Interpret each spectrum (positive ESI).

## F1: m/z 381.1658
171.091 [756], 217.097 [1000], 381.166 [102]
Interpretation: Tentative composition C18H25N2O7+. Confidence 0.54. Retention 28 s.
Peak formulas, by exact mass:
- 381.166: C18H25N2O7+ (precursor)
- 217.097: C12H13N2O2+
- 171.091: C11H11N2+

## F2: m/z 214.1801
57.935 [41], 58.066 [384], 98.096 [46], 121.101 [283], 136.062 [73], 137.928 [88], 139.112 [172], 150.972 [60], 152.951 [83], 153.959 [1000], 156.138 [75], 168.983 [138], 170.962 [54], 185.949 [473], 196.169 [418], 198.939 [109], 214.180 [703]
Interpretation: C12H24NO2+; most likely C12H23NO2 as [M+H]+. No structure assigned. Retention 28 s.

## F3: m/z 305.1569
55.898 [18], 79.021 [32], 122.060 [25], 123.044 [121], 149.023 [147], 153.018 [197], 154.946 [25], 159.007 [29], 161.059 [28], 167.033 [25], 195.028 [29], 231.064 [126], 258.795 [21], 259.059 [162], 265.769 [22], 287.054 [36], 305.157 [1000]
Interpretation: By mass alone: 123.044 C7H7O2+, 122.060 C7H8NO+. No confident formula. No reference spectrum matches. Retention 29 s.

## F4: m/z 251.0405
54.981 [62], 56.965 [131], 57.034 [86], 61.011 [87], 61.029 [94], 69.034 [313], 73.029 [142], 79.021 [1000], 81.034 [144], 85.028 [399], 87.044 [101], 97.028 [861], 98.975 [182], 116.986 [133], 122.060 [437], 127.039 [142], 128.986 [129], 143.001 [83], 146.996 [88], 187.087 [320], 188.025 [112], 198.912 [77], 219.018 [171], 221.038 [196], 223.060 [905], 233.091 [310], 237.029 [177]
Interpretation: By mass alone: 127.039 C6H7O3+, 87.044 C4H7O2+, 85.028 C4H5O2+, 73.029 C3H5O2+, 61.029 C2H5O2+, 57.034 C3H5O+. No confident formula. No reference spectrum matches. Retention 36 s.

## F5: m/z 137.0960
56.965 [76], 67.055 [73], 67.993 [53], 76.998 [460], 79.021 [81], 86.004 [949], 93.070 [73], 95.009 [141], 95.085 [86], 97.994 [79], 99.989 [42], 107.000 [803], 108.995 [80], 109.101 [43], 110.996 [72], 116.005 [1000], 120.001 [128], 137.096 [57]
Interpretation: Tentative composition C9H13O+. Possibly formed in the source. Some main peaks are unassigned, so the spectrum may be mixed. Retention 44 s.

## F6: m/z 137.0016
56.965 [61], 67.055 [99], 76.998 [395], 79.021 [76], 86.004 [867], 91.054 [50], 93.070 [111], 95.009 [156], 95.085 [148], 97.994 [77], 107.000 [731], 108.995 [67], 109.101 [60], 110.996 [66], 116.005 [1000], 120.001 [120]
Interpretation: No confident formula. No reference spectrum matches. Retention 48 s.

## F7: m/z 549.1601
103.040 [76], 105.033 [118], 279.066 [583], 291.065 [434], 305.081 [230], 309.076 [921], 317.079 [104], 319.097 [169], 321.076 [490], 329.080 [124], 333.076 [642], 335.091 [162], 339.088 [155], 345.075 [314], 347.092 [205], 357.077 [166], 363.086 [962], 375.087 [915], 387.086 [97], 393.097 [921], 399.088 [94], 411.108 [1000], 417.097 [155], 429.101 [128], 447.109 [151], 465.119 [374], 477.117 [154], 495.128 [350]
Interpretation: Tentatively O=c1cc(-c2ccccc2)oc2c(C3OC(CO)C(O)C(O)C3O)c(O)c(C3OC(CO)C(O)C3O)c(O)c12 or a related isomer (C26H28O13, [M+H]+). Likely class: Flavonoids. Confidence 0.52. Retention 49 s.
Possible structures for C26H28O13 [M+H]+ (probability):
- Chrysin 6-C-arabinoside 8-C-glucoside, O=c1cc(-c2ccccc2)oc2c(C3OC(CO)C(O)C(O)C3O)c(O)c(C3OCC(O)C(O)C3O)c(O)c12 (12%)
- Chrysin 6-C-glucoside 8-C-arabinoside, O=c1cc(-c2ccccc2)oc2c(C3OCC(O)C(O)C3O)c(O)c(C3OC(CO)C(O)C(O)C3O)c(O)c12 (11%)
- O=c1cc(-c2ccccc2)oc2c(C3OC(CO)C(O)C3O)c(O)c(C3OC(CO)C(O)C(O)C3O)c(O)c12 (6%)
- O=c1cc(-c2ccccc2)oc2c(C3OC(CO)C(O)C(O)C3O)c(O)c(C3OC(CO)C(O)C3O)c(O)c12 (6%)
- not listed (65%)
Peak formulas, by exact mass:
- 495.128: C26H23O10+ (3 H2O lost)
- 477.117: C26H21O9+ (H8O4 lost)
- 465.119: C25H21O9+ (CH8O4 lost)
- 447.109: C25H19O8+
- 417.097: C24H17O7+
- 411.108: C22H19O8+
- 387.086: C23H15O6+
- 335.091: C20H15O5+
- 321.076: C19H13O5+
- 319.097: C20H15O4+
- 309.076: C18H13O5+
- 305.081: C19H13O4+
- 291.065: C18H11O4+
- 279.066: C17H11O4+
- 105.033: C7H5O+
- 103.040: C4H7O3+

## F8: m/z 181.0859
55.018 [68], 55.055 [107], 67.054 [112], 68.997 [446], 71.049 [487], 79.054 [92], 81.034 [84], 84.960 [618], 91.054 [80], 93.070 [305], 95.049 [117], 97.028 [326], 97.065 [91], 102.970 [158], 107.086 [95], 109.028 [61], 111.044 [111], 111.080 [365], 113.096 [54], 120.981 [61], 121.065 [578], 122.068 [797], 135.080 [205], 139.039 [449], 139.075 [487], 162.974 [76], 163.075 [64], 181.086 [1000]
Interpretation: The ion is C10H13O3+. Confidence 1.00. Retention 51 s.
Peak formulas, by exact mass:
- 181.086: C10H13O3+ (precursor)
- 163.075: C10H11O2+ (H2O lost)
- 139.075: C8H11O2+ (C2H2O lost)
- 139.039: C7H7O3+ (C3H6 lost)
- 135.080: C9H11O+ (CH2O2 lost)
- 121.065: C8H9O+ (C2H4O2 lost)
- 111.080: C7H11O+ (C3H2O2 lost)
- 111.044: C6H7O2+ (C4H6O lost)
- 109.028: C6H5O2+ (C4H8O lost)
- 107.086: C8H11+ (C2H2O3 lost)
- 97.065: C6H9O+ (C4H4O2 lost)
- 97.028: C5H5O2+ (C5H8O lost)
- 95.049: C6H7O+ (C4H6O2 lost)
- 93.070: C7H9+ (C3H4O3 lost)
- 91.054: C7H7+ (C3H6O3 lost)
- 81.034: C5H5O+
- 79.054: C6H7+
- 71.049: C4H7O+
- 68.997: C3HO2+
- 67.054: C5H7+
- 55.055: C4H7+
- 55.018: C3H3O+

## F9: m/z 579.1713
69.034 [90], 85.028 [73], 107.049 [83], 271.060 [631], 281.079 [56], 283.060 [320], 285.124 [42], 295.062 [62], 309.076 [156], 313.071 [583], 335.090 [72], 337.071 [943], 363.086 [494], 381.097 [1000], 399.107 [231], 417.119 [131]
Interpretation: Tentatively Rhoifolin, CC1OC(OC2C(Oc3cc(O)c4c(=O)cc(-c5ccc(O)cc5)oc4c3)OC(CO)C(O)C2O)C(O)C(O)C1O or a related isomer (C27H30O14, [M+H]+). Confidence 0.63. Retention 54 s.
Peak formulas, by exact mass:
- 417.119: C21H21O9+
- 399.107: C21H19O8+
- 381.097: C21H17O7+
- 337.071: C19H13O6+
- 335.090: C20H15O5+
- 313.071: C17H13O6+
- 309.076: C18H13O5+
- 283.060: C16H11O5+
- 271.060: C15H11O5+
- 107.049: C7H7O+
- 85.028: C4H5O2+
- 69.034: C4H5O+

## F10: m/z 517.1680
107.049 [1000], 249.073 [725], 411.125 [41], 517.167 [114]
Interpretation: Tentatively CC(O)C(O)(Cc1ccc(O)cc1)C(=O)OCc1ccc(OC2OC(CO)C(O)C(O)C2O)cc1 or a related isomer (C24H30O11, [M+Na]+). Likely class: Organooxygen compounds. Confidence 0.55. Retention 54 s.
Possible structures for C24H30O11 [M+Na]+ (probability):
- CC(O)C(O)(Cc1ccc(O)cc1)C(=O)OCc1ccc(OC2OC(CO)C(O)C(O)C2O)cc1 (55%)
- not listed (45%)
Peak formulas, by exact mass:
- 517.167: C24H30NaO11+ (precursor)
- 249.073: C11H14NaO5+
- 107.049: C7H7O+

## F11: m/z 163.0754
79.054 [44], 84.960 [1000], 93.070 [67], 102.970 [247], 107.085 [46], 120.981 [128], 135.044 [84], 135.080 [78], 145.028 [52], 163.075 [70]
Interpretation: The ion is C10H11O2+. Another ion of the same compound would help confirm this. Some main peaks are unassigned, so the spectrum may be mixed. Retention 63 s.

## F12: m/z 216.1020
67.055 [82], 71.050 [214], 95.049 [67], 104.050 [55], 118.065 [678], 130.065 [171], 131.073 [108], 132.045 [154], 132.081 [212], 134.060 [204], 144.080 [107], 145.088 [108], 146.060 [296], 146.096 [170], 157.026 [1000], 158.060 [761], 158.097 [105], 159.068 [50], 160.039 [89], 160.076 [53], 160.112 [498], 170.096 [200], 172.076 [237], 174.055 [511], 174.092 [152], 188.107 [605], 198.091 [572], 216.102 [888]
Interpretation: The ion is C13H14NO2+. Confidence 0.97. Retention 97 s.
Peak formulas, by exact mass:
- 216.102: C13H14NO2+ (precursor)
- 198.091: C13H12NO+ (H2O lost)
- 188.107: C12H14NO+ (CO lost)
- 174.092: C11H12NO+ (C2H2O lost)
- 174.055: C10H8NO2+ (C3H6 lost)
- 172.076: C11H10NO+ (C2H4O lost)
- 170.096: C12H12N+ (CH2O2 lost)
- 160.112: C11H14N+ (C2O2 lost)
- 160.076: C10H10NO+ (C3H4O lost)
- 160.039: C9H6NO2+ (C4H8 lost)
- 158.097: C11H12N+ (C2H2O2 lost)
- 158.060: C10H8NO+ (C3H6O lost)
- 146.096: C10H12N+ (C3H2O2 lost)
- 146.060: C9H8NO+ (C4H6O lost)
- 145.088: C10H11N+•
- 144.080: C10H10N+ (C3H4O2 lost)
- 134.060: C8H8NO+ (C5H6O lost)
- 132.081: C9H10N+ (C4H4O2 lost)
- 132.045: C8H6NO+ (C5H8O lost)
- 131.073: C9H9N+•
- 130.065: C9H8N+ (C4H6O2 lost)
- 118.065: C8H8N+ (C5H6O2 lost)
- 104.050: C7H6N+
- 95.049: C6H7O+
- 71.050: C4H7O+
- 67.055: C5H7+

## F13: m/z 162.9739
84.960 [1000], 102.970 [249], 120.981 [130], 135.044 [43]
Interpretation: Likely inorganic or metal-containing ion. Confidence 0.80. Retention 119 s.

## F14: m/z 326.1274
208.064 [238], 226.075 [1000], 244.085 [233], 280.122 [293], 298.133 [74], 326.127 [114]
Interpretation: Losses from the precursor: CH2O2 to 280.122. Ranked ion formulas (unconfirmed): C12H24NO7S+ (73% of fragment height). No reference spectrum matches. Retention 133 s.

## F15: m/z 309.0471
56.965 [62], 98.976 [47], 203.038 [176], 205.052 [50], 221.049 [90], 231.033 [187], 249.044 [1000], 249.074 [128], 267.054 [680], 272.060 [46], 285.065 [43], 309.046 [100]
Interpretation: Reads as calcium adduct ion (CaC13H17O4S+). Confidence 0.57. Retention 151 s.

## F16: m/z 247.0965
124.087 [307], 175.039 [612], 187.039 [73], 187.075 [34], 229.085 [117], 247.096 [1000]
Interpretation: Tentative composition C14H15O4+. Confidence 0.76. Retention 184 s.
Possible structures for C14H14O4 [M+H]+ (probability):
- columbianetin, CC(C)(O)C1Cc2c(ccc3ccc(=O)oc23)O1 (25%)
- CC1(C)Oc2ccc3ccc(=O)oc3c2CC1O (19%)
- Marmesin, CC(C)(O)C1Cc2cc3ccc(=O)oc3cc2O1 (16%)
- Aegelinol, CC1(C)Oc2cc3oc(=O)ccc3cc2CC1O (3%)
- not listed (37%)
Peak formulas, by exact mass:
- 247.096: C14H15O4+ (precursor)
- 229.085: C14H13O3+ (H2O lost)
- 187.075: C12H11O2+ (C2H4O2 lost)
- 187.039: C11H7O3+ (C3H8O lost)
- 175.039: C10H7O3+ (C4H8O lost)

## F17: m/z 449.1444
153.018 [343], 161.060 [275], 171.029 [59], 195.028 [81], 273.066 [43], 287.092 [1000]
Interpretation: [M+H]+ of C22H24O10; probably Isosakuranin, COc1ccc(C2CC(=O)c3c(O)cc(OC4OC(CO)C(O)C(O)C4O)cc3O2)cc1 or a near isomer. Likely class: Flavonoids. Confidence 0.89. Retention 195 s.
Possible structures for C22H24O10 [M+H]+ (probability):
- Isosakuranin, COc1ccc(C2CC(=O)c3c(O)cc(OC4OC(CO)C(O)C(O)C4O)cc3O2)cc1 (10%)
- not listed (90%)
Peak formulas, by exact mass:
- 287.092: C16H15O5+
- 195.028: C9H7O5+
- 171.029: C7H7O5+
- 161.060: C10H9O2+
- 153.018: C7H5O4+

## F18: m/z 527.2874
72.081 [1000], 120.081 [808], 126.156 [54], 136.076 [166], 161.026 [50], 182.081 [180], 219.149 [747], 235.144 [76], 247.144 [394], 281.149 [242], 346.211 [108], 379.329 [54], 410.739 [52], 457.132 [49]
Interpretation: Tentatively Val-Phe-Val-Tyr, CC(C)C(N)C(=O)NC(Cc1ccccc1)C(=O)NC(C(=O)NC(Cc1ccc(O)cc1)C(=O)O)C(C)C or a related isomer (C28H38N4O6, [M+H]+). Confidence 0.53. Retention 220 s.
Possible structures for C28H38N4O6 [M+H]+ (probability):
- Bilaid B, CC(C)C(NC(=O)C(N)Cc1ccccc1)C(=O)NC(C(=O)NC(Cc1ccc(O)cc1)C(=O)O)C(C)C (30%)
- Val-Phe-Val-Tyr, CC(C)C(N)C(=O)NC(Cc1ccccc1)C(=O)NC(C(=O)NC(Cc1ccc(O)cc1)C(=O)O)C(C)C (10%)
- not listed (60%)
Peak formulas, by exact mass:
- 346.211: C19H28N3O3+
- 281.149: C14H21N2O4+
- 247.144: C14H19N2O2+
- 235.144: C13H19N2O2+
- 219.149: C13H19N2O+
- 182.081: C9H12NO3+
- 136.076: C8H10NO+
- 120.081: C8H10N+
- 72.081: C4H10N+

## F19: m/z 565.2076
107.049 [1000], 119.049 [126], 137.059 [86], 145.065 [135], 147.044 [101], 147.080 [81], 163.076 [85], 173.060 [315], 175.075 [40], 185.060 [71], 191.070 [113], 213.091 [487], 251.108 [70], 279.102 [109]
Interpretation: Ranked ion formulas (unconfirmed): C31H33O10+ (90% of fragment height). Top candidate: [M+H]+ of C31H32O10. If C31H33O10+: peaks explained: 279.102 C18H15O3+, 213.091 C14H13O2+, 191.070 C11H11O3+, 185.060 C12H9O2+, 175.075 C11H11O2+, 173.060 C11H9O2+, 163.076 C10H11O2+, 147.080 C10H11O+, 147.044 C9H7O2+, 145.065 C10H9O+, 137.059 C8H9O2+, 119.049 C8H7O+, 107.049 C7H7O+. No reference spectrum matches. Retention 224 s.

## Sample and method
Acquired on: Q Exactive
Preparation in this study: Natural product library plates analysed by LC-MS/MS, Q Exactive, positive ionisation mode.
Run details: method: Q Exactive, positive mode; material: natural product library plate
Study: NIH NPAC ACONN Natural Products - Q-Exactive - Positive
